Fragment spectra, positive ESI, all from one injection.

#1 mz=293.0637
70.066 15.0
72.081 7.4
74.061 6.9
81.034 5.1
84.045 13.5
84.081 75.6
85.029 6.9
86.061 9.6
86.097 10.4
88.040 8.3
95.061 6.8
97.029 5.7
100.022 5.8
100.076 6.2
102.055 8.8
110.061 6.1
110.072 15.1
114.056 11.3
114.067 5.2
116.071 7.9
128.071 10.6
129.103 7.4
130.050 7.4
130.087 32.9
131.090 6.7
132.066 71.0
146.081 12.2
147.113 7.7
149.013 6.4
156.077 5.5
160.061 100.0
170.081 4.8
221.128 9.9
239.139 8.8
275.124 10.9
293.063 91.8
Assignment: Small ions: 156.077 C6H10N3O2+, 146.081 C6H12NO3+, 132.066 C5H10NO3+, 130.087 C6H12NO2+, 130.050 C5H8NO3+, 129.103 C6H13N2O+, 128.071 C6H10NO2+, 116.071 C5H10NO2+, 114.056 C5H8NO2+, 110.072 C5H8N3+, 110.061 C6H8NO+, 102.055 C4H8NO2+, 100.076 C5H10NO+, 97.029 C5H5O2+, 95.061 C5H7N2+, 88.040 C3H6NO2+, 86.097 C5H12N+, 86.061 C4H8NO+, 85.029 C4H5O2+, 84.081 C5H10N+, 84.045 C4H6NO+, 81.034 C5H5O+, 74.061 C3H8NO+, 72.081 C4H10N+, 70.066 C4H8N+. Possible markers: 110.072 (histidine immonium), 84.081 (lysine or pipecolate immonium). It comes off at 19 s.

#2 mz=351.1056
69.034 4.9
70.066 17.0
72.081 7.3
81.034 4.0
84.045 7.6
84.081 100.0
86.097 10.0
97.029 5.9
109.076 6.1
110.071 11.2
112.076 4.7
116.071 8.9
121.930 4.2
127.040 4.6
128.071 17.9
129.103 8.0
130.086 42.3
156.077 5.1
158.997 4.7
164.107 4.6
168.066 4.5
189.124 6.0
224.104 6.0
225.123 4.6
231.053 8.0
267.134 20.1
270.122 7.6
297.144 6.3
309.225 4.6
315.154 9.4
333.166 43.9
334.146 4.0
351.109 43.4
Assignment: Small ions: 156.077 C6H10N3O2+, 130.086 C6H12NO2+, 129.103 C6H13N2O+, 128.071 C6H10NO2+, 116.071 C5H10NO2+, 110.071 C5H8N3+, 109.076 C6H9N2+, 97.029 C5H5O2+, 86.097 C5H12N+, 84.081 C5H10N+, 84.045 C4H6NO+, 72.081 C4H10N+, 70.066 C4H8N+. Possible markers: 84.081 (lysine or pipecolate immonium), 70.066 (proline immonium). It comes off at 20 s.

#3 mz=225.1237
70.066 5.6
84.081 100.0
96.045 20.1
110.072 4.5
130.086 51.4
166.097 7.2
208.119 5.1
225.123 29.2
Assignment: The ion is C11H17N2O3+. Class: Carboxylic acids and derivatives. It comes off at 20 s.
Chance of each structure: 2-amino-6-(3-hydroxypyridin-1-ium-1-yl)hexanoic acid, NC(CCCC[n+]1cccc(O)c1)C(=O)O as [M]+ (30%); NC(CCCCn1ccc(=O)cc1)C(=O)O as [M+H]+ (in silico) (4%); none of these (66%)
Peaks: 225.123 C11H17N2O3+ (precursor); 130.086 C6H12NO2+ loss of C5H5NO; 96.045 C5H6NO+; 84.081 C5H10N+; 70.066 C4H8N+

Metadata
Organism or sample type: Homo sapiens
Mass spectrometer: Q Exactive
Study design: Pilot study of an anti-inflammatory diet in patients with active rheumatoid arthritis. Plasma and fecal samples were collected from each patient at three time points (T1, T2, T3) during the diet. Food items and blanks were also run.
Extract: methanol-water (1:1)
Treatment: anti-inflammatory diet
Clinical group: rheumatoid arthritis
Time: visit T1
Method: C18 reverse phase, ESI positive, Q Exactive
Material: feces
Title: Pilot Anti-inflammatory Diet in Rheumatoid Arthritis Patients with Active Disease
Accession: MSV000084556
